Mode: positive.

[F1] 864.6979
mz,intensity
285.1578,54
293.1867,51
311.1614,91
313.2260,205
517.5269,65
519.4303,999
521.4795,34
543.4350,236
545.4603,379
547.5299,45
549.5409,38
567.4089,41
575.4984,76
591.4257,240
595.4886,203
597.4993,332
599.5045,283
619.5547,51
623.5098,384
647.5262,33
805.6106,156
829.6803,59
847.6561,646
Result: Ion formula probably C55H94NO6+. It comes off at 67.4 min.

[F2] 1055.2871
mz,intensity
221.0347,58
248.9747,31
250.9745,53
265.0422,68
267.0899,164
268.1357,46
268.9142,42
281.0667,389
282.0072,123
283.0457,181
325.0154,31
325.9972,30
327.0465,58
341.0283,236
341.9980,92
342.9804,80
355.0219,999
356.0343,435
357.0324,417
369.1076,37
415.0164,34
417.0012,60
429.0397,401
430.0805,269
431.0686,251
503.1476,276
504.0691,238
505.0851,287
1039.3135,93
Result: Reads as siloxane background ion. This scan alone may not settle the call. It comes off at 67.5 min.

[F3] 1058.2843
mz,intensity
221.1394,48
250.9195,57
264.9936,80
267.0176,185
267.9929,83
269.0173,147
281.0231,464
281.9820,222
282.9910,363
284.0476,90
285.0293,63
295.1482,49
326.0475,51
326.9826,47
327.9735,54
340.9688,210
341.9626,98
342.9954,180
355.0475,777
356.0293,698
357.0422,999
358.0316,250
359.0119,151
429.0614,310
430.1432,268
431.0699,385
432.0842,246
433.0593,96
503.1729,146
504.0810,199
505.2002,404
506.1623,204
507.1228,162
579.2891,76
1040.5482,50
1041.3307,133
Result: Reads as siloxane background ion. This scan alone may not settle the call. It comes off at 67.5 min.

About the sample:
Organism or sample type: Mus musculus
Strain: C57BL/6J
Material: lung
Method: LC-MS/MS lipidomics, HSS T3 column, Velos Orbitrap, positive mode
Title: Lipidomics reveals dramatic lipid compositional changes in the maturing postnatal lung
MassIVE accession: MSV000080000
